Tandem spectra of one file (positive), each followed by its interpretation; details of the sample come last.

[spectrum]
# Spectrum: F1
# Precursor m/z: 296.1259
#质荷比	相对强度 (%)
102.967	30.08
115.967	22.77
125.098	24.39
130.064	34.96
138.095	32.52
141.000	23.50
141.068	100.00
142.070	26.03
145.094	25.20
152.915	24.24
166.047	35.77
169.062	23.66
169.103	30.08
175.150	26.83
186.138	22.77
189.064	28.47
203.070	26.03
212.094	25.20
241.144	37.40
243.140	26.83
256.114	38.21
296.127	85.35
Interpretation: Ion formula C16H19NNaO3+; adduct and structure open. Another ion of the same compound would help confirm this. RT 6.4 min. CE 15.

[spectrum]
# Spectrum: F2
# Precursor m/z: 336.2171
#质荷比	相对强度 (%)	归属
105.070	62.94	C8H9+
106.074	19.73
117.070	12.34	C9H9+
119.085	23.97	C9H11+
129.069	11.03	C10H9+
131.048	6.47	C9H7O+
131.085	14.12	C10H11+
133.102	74.12	C10H13+
134.103	10.06
141.073	7.38
142.079	10.94
144.103	23.50	C7H14NO2+ (loss of C12H16O2)
147.115	9.00
147.119	22.49
148.119	11.83
157.102	9.92	C12H13+ (loss of C7H17NO4)
175.110	8.89
175.115	14.36
238.167	8.14
270.018	6.49
277.140	12.56
336.215	100.00	precursor
Interpretation: Tentative composition C19H30NO4+. Estimated probability 0.67. RT 6.5 min. CE 15.

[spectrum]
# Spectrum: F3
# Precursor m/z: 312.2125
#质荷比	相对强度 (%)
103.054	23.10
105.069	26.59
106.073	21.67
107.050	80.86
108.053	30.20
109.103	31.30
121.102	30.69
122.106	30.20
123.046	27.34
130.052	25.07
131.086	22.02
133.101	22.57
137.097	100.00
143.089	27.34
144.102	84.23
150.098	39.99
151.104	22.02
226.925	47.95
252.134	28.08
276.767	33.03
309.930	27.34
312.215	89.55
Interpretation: Small ions: 121.102 C9H13+, 107.050 C7H7O+, 103.054 C8H7+. No confident formula. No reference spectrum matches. RT 6.3 min. CE 15.

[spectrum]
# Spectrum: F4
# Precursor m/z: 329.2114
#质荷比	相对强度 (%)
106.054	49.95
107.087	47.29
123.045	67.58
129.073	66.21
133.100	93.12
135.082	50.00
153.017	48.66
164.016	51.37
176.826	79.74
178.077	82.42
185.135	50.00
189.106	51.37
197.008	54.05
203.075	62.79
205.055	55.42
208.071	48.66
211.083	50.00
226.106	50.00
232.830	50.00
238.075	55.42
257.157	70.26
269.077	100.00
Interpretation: Tentative composition C21H29O3+. Much of the strong signal is not assigned to this ion. RT 6.4 min. CE 15.

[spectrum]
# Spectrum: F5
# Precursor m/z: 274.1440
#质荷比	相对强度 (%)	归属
103.055	9.15	C8H7+ (loss of C8H13NO3)
105.070	18.23	C8H9+ (loss of C8H11NO3)
115.055	100.00	C9H7+ (loss of C7H13NO3)
116.057	13.94
123.043	10.89	C7H7O2+ (loss of C9H13NO)
123.047	24.87
133.066	25.05	C9H9O+ (loss of C7H11NO2)
134.098	9.31
136.081	9.92
142.078	10.55
143.045	11.08
143.049	37.35	C10H7O+ (loss of C6H13NO2)
147.044	22.18	C9H7O2+ (loss of C7H13NO)
151.099	12.72
152.110	8.53
161.059	20.31	C10H9O2+ (loss of C6H11NO)
171.045	50.54	C11H7O2+ (loss of C5H13NO)
184.119	9.77
189.056	91.26	C11H9O3+ (loss of C5H11N)
190.055	10.27
204.008	9.92
274.145	30.20	precursor
Interpretation: [M+H]+ of C16H19NO3; best candidate, uncertain: O=C(C=CC=Cc1ccc(O)c(O)c1)N1CCCCC1. Estimated probability 0.59. RT 6.4 min. CE 15.
Chance of each structure for C16H19NO3 [M+H]+: O=C(C=CC=Cc1ccc(O)c(O)c1)N1CCCCC1 (59%); O=C(C=CC=Cc1cccc(O)c1O)N1CCCCC1 (in silico) (3%); something else (38%)

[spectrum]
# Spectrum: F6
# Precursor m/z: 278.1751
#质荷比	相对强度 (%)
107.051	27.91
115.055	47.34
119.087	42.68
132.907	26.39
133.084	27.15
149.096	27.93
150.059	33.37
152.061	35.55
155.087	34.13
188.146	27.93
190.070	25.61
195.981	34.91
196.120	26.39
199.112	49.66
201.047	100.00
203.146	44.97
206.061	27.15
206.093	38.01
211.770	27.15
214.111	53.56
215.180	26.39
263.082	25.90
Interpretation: Tentative composition C16H24NO3+. Much of the strong signal is not assigned to this ion. RT 6.4 min. CE 15.

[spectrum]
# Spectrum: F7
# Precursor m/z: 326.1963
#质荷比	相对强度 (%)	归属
109.029	9.62	C6H5O2+
123.118	2.30
135.046	3.02
165.092	100.00	C10H13O2+ (loss of C7H15NO3)
166.094	15.33
183.102	69.29	C10H15O3+ (loss of C7H13NO2)
184.105	9.09
218.858	3.63
267.122	4.36	C14H19O5+ (loss of C3H9N)
326.197	9.88	precursor
Interpretation: Tentative composition C17H28NO5+. Estimated probability 0.88. RT 6.5 min. CE 15.

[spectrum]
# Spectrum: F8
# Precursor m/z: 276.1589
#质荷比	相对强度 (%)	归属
103.055	52.88	C8H7+ (loss of C8H15NO3)
105.071	54.49	C8H9+ (loss of C8H13NO3)
106.074	22.49
112.077	34.79	C6H10NO+ (loss of C10H12O2)
115.056	56.01	C9H7+ (loss of C7H15NO3)
116.059	33.54
123.045	100.00	C7H7O2+ (loss of C9H15NO)
124.050	17.79
131.051	81.15	C9H7O+ (loss of C7H15NO2)
132.056	21.36
133.065	26.54	C9H9O+ (loss of C7H13NO2)
147.081	45.48	C10H11O+ (loss of C6H11NO2)
149.055	18.59
161.065	14.77
162.067	20.14
168.139	40.16	C10H18NO+ (loss of C6H4O2)
168.143	19.49
169.099	15.34
189.050	14.75
189.055	22.58	C11H9O3+ (loss of C5H13N)
190.059	72.75
201.047	32.54
Interpretation: Tentative composition C16H22NO3+. Estimated probability 0.87. RT 6.4 min. CE 15.
Chance of each structure for C16H21NO3 [M+H]+: rolipram, COc1ccc(C2CNC(=O)C2)cc1OC1CCCC1 (25%); COc1ccc2oc(C(=O)NCCC(C)C)c(C)c2c1 (5%); something else (70%)

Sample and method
Mass spectrometer: Waters SYNAPT G2-S
